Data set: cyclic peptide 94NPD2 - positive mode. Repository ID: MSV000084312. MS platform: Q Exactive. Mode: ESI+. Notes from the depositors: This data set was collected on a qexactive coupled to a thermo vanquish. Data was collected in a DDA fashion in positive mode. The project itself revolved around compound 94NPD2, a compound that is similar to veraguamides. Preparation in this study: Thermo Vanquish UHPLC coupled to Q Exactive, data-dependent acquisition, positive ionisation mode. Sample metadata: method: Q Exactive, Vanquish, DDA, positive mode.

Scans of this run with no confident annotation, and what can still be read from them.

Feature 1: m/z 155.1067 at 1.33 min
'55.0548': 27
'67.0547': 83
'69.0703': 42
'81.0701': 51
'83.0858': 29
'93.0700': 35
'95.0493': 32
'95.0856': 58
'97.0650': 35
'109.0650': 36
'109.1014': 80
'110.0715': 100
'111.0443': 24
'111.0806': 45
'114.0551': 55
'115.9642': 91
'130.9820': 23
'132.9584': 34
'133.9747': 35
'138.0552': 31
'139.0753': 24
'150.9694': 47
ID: Composition C9H15O2+; not identified further. (p = 1.00).
Peak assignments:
- 139.0753 C8H11O2+ (loss of CH4)
- 111.0806 C7H11O+ (loss of C2H4O)
- 111.0443 C6H7O2+ (loss of C3H8)
- 109.1014 C8H13+ (loss of CH2O2)
- 109.0650 C7H9O+ (loss of C2H6O)
- 97.0650 C6H9O+ (loss of C3H6O)
- 95.0856 C7H11+ (loss of C2H4O2)
- 95.0493 C6H7O+ (loss of C3H8O)
- 93.0700 C7H9+ (loss of C2H6O2)
- 83.0858 C6H11+ (loss of C3H4O2)
- 81.0701 C6H9+ (loss of C3H6O2)
- 69.0703 C5H9+ (loss of C4H6O2)
- 67.0547 C5H7+ (loss of C4H8O2)
- 55.0548 C4H7+ (loss of C5H8O2)

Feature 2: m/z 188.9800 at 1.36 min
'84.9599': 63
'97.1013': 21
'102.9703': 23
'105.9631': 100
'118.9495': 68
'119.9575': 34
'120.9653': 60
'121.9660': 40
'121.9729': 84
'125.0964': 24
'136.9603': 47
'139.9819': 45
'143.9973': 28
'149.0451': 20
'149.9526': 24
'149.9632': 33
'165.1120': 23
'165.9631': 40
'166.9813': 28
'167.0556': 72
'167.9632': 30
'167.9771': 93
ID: Reads as inorganic or metal-containing ion. (p = 0.65)

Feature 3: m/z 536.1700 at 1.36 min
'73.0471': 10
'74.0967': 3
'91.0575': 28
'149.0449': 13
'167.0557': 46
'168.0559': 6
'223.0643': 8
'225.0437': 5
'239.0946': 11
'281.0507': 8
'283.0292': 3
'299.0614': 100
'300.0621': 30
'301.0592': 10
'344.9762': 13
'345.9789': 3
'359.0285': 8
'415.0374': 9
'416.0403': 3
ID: Reads as siloxane background ion. (p = 0.95)

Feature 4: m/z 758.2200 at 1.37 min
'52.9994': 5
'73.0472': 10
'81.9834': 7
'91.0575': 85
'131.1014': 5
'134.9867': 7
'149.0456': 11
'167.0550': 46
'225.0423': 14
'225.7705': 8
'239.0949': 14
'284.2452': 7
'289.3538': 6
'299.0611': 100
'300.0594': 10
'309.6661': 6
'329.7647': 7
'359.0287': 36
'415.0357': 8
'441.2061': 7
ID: Reads as siloxane background ion. (p = 0.95)

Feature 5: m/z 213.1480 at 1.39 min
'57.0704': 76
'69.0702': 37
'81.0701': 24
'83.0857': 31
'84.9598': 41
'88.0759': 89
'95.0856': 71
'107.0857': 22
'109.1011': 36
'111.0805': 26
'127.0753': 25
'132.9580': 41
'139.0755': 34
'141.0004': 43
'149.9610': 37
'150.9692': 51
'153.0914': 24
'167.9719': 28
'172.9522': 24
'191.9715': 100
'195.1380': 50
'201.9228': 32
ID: Tentative composition C12H21O3+.

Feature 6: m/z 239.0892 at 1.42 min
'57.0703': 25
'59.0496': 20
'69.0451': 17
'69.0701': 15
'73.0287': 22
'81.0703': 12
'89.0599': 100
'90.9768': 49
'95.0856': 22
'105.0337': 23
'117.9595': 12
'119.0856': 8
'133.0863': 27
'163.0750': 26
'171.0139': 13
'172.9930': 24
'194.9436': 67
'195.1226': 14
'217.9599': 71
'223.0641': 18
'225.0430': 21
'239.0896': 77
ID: Tentative composition C10H16NaO5+.

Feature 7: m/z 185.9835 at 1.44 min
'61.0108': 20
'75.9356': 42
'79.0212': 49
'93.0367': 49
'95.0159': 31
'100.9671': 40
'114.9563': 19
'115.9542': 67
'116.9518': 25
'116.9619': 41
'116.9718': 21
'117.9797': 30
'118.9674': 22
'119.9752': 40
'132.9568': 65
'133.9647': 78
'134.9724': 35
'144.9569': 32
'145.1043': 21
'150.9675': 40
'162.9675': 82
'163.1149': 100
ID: Reads as inorganic or metal-containing ion. (p = 0.80)

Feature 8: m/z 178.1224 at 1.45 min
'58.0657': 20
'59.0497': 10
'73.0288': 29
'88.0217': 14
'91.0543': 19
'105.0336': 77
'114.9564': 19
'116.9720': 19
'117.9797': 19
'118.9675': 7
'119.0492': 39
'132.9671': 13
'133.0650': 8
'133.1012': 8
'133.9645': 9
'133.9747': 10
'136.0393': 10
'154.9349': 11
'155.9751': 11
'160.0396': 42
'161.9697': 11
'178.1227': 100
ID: C11H16NO+; most likely C11H15NO as [M+H]+. No structure assigned.

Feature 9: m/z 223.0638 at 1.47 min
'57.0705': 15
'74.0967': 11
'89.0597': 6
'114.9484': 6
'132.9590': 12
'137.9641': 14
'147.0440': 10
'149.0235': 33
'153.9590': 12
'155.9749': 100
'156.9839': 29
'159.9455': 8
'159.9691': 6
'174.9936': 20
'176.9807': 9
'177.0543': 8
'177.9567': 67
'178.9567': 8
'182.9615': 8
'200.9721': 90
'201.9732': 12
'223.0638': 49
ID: Fragments with one fitting formula: 89.0597 C4H9O2+, 57.0705 C4H9+.

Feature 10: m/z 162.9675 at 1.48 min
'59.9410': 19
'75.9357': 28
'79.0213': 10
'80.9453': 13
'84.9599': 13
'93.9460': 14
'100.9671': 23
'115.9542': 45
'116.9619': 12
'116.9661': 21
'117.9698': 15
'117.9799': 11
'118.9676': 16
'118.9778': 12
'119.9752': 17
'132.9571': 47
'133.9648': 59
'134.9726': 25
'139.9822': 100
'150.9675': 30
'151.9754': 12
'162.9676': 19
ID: Reads as inorganic or metal-containing ion. (p = 0.80)

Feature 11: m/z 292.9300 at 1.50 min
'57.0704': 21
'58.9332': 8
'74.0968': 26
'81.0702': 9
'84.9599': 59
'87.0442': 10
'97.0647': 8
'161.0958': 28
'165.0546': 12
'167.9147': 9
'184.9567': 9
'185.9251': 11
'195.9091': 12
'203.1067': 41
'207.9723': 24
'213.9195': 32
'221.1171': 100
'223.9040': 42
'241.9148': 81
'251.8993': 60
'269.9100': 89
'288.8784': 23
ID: Reads as inorganic or metal-containing ion. (p = 0.65)

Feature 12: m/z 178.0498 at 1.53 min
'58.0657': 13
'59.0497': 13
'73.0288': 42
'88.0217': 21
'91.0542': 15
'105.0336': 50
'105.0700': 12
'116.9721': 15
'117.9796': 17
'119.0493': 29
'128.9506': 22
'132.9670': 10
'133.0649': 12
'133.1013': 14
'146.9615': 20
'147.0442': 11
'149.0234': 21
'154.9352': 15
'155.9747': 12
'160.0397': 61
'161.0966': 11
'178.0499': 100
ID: C9H8NO3+; most likely C9H7NO3 as [M+H]+. No structure assigned.

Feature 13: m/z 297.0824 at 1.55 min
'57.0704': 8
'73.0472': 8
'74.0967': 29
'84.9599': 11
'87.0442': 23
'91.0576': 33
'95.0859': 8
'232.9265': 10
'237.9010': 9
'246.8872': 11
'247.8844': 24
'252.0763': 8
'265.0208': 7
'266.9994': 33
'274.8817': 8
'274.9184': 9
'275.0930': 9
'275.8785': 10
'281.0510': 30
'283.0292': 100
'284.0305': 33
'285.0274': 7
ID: Fragments with one fitting formula: 95.0859 C7H11+, 87.0442 C4H7O2+, 74.0967 C4H12N+, 57.0704 C4H9+.

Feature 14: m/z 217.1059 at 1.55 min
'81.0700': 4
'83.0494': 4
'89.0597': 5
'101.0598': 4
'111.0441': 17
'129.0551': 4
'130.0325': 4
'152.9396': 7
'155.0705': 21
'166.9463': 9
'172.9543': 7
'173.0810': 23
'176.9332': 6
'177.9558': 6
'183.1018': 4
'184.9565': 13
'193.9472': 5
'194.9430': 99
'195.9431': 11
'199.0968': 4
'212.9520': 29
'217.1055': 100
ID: Reads as inorganic or metal-containing ion. This scan alone may not settle the call. (p = 0.78)

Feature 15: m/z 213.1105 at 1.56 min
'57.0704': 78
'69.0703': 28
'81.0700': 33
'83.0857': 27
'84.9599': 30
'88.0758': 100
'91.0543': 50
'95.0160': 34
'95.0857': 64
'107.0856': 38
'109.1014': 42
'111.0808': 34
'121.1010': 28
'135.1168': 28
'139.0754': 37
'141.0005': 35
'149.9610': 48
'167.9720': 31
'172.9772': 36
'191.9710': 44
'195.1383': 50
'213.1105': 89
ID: Fragments with one fitting formula: 135.1168 C10H15+, 121.1010 C9H13+, 111.0808 C7H11O+, 109.1014 C8H13+, 107.0856 C8H11+, 95.0857 C7H11+, 91.0543 C7H7+, 88.0758 C4H10NO+, 83.0857 C6H11+, 81.0700 C6H9+, 69.0703 C5H9+, 57.0704 C4H9+. Often a marker: 91.0543 (benzyl or tropylium); isomers are possible.

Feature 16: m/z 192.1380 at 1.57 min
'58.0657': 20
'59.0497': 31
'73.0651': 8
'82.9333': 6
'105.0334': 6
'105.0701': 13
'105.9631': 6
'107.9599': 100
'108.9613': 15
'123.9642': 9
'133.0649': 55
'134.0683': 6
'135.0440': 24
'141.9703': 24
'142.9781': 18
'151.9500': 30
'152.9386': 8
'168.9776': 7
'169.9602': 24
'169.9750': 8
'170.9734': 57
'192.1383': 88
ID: Tentative composition C12H18NO+. Much of the strong signal is not assigned to this ion.

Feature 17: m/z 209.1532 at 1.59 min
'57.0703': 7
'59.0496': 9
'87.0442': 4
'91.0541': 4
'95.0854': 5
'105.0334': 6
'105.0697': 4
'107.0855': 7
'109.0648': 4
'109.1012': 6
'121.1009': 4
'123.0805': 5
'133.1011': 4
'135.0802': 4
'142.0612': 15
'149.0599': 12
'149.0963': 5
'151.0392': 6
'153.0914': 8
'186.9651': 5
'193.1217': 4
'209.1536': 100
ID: Tentative composition C13H21O2+. (p = 0.87).
Structure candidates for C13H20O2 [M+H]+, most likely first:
- CC(=O)C=CC12OC1(C)CCCC2(C)C, p=0.30
- CC1CC=C2C(C)(C)CC(=O)CC2(C)O1, p=0.03
- other, p=0.67
Peak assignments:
- 209.1536 precursor
- 193.1217 C12H17O2+ (loss of CH4)
- 153.0914 C9H13O2+ (loss of C4H8)
- 149.0963 C10H13O+ (loss of C3H8O)
- 135.0802 C9H11O+ (loss of C4H10O)
- 133.1011 C10H13+ (loss of C3H8O2)
- 123.0805 C8H11O+ (loss of C5H10O)
- 121.1009 C9H13+ (loss of C4H8O2)
- 109.1012 C8H13+ (loss of C5H8O2)
- 109.0648 C7H9O+ (loss of C6H12O)
- 107.0855 C8H11+ (loss of C5H10O2)
- 105.0697 C8H9+ (loss of C5H12O2)
- 105.0334 C7H5O+ (loss of C6H16O)
- 95.0854 C7H11+ (loss of C6H10O2)
- 91.0541 C7H7+ (loss of C6H14O2)
- 87.0442 C4H7O2+ (loss of C9H14)
- 59.0496 C3H7O+ (loss of C10H14O)
- 57.0703 C4H9+ (loss of C9H12O2)

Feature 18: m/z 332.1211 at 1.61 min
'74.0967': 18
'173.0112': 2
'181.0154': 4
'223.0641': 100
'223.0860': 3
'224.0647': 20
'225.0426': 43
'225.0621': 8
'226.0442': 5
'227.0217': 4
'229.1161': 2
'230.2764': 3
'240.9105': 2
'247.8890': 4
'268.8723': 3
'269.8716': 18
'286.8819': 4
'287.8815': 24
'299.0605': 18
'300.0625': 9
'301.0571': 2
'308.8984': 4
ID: Reads as siloxane background ion. (p = 0.95)

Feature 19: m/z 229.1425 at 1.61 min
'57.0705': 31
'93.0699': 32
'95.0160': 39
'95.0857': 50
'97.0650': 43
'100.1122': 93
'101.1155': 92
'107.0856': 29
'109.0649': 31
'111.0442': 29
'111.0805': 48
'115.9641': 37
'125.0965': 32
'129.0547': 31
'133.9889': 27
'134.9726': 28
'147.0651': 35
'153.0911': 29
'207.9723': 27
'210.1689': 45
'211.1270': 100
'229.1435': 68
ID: Tentative composition C12H21O4+. The call may need more than this one scan. (p = 0.74).
Peak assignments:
- 229.1435 precursor
- 153.0911 C9H13O2+ (loss of C3H8O2)
- 147.0651 C6H11O4+ (loss of C6H10)
- 129.0547 C6H9O3+ (loss of C6H12O)
- 125.0965 C8H13O+ (loss of C4H8O3)
- 111.0805 C7H11O+ (loss of C5H10O3)
- 111.0442 C6H7O2+ (loss of C6H14O2)
- 109.0649 C7H9O+ (loss of C5H12O3)
- 107.0856 C8H11+ (loss of C4H10O4)
- 97.0650 C6H9O+ (loss of C6H12O3)
- 95.0857 C7H11+ (loss of C5H10O4)
- 93.0699 C7H9+ (loss of C5H12O4)
- 57.0705 C4H9+ (loss of C8H12O4)

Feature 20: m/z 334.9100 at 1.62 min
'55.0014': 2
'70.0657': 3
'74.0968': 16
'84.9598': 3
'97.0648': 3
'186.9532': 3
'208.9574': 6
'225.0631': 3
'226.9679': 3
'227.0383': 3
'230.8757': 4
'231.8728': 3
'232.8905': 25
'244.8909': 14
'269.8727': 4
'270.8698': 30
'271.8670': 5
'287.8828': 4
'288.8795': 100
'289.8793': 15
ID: Reads as inorganic or metal-containing ion. (p = 0.80)

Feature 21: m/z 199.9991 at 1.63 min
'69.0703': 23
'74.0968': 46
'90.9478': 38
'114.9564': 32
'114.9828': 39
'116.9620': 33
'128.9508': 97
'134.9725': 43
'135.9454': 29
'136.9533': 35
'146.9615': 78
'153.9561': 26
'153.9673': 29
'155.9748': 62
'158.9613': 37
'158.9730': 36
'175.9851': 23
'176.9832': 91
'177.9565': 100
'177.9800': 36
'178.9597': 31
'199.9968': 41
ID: Reads as inorganic or metal-containing ion. (p = 0.65)

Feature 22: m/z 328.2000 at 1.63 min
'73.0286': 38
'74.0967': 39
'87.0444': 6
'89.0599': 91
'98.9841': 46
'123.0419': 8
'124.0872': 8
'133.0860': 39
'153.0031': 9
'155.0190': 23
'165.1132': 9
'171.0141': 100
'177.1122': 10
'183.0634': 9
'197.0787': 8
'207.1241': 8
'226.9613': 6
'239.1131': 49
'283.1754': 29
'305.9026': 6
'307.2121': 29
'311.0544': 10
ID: Fragments with one fitting formula: 89.0599 C4H9O2+, 87.0444 C4H7O2+, 74.0967 C4H12N+, 73.0286 C3H5O2+. Often a marker: 89.0599 (polyethylene glycol unit); isomers are possible.
